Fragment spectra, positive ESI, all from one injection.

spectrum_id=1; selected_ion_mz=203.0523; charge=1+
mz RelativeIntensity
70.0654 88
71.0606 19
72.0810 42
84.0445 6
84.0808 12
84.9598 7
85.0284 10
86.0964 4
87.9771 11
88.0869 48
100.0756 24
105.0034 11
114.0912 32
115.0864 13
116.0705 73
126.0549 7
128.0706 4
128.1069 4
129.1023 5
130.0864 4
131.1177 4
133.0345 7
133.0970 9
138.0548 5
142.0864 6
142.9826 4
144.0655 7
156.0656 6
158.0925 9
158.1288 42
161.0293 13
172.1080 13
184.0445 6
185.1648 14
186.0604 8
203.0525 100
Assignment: Low-mass fragments fit 138.0548 C7H8NO2+, 126.0549 C6H8NO2+, 84.0445 C4H6NO+, 71.0606 C3H7N2+. No confident formula. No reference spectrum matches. Retention 0.3 min.

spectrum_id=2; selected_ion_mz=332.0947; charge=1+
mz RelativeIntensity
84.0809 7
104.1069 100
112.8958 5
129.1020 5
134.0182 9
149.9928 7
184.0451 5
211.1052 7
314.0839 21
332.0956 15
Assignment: Tentatively N-acetylneuraminate, CC(=O)NC1C(O)CC(O)(C(=O)O)OC1C(O)C(O)CO or a related isomer (C11H19NO9, [M+Na]+). Estimated probability 0.59. Retention 0.2 min.
Peaks:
- 332.0956: C11H19NNaO9+ precursor
- 314.0839: C11H17NNaO8+ (H2O lost)
- 184.0451: C4H10NO7+
- 104.1069: C5H14NO+
- 84.0809: C5H10N+
Chance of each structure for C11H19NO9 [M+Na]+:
- N-acetylneuraminate, CC(=O)NC1C(O)CC(O)(C(=O)O)OC1C(O)C(O)CO 0.29
- Aceneuramic acid, CC(=O)NC(C(O)CC(=O)C(=O)O)C(O)C(O)C(O)CO 0.19
- CC(=O)NC1CC(O)(C(=O)O)OC(C(O)C(O)CO)C1O 0.05
- CC(=O)NC1C(O)CC(O)(C(=O)O)OC(C(O)CO)C1O 0.05
- CC(=O)NC(O)(CC(=O)C(=O)O)CC(O)C(O)C(O)CO 0.04
- something else 0.38

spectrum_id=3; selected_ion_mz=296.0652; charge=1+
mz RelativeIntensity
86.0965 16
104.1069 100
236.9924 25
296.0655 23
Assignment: [M+K]+ of C8H20NO6P, probably Glycero-3-phosphocholine, C[N+](C)(C)CCOP(=O)([O-])OCC(O)CO. Estimated probability 0.87. Retention 0.3 min.
Peaks:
- 296.0655: C8H20KNO6P+ precursor
- 236.9924: C5H11KO6P+ (*CCOP(=O)([O-])OCC(O)CO)
- 104.1069: C5H14NO+ choline
- 86.0965: C5H12N+
Chance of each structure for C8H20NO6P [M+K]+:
- Glycero-3-phosphocholine, C[N+](C)(C)CCOP(=O)([O-])OCC(O)CO 0.87
- something else 0.13

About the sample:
Source: Homo sapiens
Instrument: Q Exactive
Preparation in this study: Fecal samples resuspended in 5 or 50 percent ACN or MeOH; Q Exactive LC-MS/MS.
Material: feces
Extract: 50% methanol
Data set: Fecal characterization test dataset
